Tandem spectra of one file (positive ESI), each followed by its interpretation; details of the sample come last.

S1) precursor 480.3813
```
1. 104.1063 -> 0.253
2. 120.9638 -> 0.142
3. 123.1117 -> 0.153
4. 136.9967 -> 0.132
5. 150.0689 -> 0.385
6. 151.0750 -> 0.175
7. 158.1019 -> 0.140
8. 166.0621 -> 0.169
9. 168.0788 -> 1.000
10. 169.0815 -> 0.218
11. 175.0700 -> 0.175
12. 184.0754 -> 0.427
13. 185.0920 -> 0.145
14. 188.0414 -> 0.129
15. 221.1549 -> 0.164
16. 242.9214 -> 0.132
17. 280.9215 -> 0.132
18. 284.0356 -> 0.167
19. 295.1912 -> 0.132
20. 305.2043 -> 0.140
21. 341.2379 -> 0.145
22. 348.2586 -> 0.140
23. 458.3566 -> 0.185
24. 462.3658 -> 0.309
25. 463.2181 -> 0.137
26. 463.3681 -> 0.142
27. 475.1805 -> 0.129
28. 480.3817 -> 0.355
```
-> Ion formula probably C25H55NO5P+. Eluted at 6.6 min.

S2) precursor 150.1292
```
1. 107.0739 -> 0.033
2. 117.0561 -> 0.021
3. 120.0816 -> 0.173 <C8H10N+ (loss of C2H6)>
4. 121.0860 -> 0.031
5. 134.0971 -> 0.441 <C9H12N+ (loss of CH4)>
6. 135.1045 -> 1.000
7. 136.1100 -> 0.054
8. 150.1288 -> 0.161 <C10H16N+ precursor>
```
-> Ion formula probably C10H16N+. Eluted at 7.3 min.

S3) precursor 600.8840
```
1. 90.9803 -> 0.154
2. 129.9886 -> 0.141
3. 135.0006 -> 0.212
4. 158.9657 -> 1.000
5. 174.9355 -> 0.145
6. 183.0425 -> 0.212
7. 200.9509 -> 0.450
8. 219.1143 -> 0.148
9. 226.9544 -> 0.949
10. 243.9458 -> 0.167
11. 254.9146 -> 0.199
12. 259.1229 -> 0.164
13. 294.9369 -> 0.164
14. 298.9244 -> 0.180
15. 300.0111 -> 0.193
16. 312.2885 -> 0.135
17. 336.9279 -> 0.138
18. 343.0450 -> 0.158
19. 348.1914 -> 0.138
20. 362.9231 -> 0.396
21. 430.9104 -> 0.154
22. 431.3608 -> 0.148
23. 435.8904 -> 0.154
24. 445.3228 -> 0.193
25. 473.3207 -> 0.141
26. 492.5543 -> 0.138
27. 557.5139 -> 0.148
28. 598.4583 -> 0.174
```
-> Likely inorganic or metal-containing ion. A better scan would help confirm this. Eluted at 10.5 min.

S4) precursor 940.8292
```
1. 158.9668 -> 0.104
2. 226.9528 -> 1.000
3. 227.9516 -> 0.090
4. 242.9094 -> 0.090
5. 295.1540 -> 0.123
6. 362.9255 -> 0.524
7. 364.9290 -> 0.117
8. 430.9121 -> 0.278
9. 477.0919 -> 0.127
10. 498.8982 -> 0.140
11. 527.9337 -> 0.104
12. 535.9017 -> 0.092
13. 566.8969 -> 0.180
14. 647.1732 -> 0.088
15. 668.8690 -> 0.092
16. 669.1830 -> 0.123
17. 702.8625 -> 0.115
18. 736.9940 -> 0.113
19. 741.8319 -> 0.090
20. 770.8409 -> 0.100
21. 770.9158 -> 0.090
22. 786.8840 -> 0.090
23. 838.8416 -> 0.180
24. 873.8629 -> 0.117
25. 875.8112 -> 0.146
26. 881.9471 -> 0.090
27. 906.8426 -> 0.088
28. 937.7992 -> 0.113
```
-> Ion formula probably C60H110NO6+. Some main peaks are unassigned, so the spectrum may be mixed. Eluted at 12.9 min.

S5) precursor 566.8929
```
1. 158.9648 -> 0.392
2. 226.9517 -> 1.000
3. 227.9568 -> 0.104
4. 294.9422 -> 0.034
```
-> Likely inorganic or metal-containing ion. Eluted at 12.9 min.

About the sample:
Study organism: Scleractinia
Acquired on: maXis
Preparation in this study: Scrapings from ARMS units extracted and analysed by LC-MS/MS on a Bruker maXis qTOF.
Sample: method: maXis qTOF LC-MS; material: ARMS unit scrapings; setting: coral reef with pH gradient, Papua New Guinea
Study: Papua New Guinea pH gradient ARMS
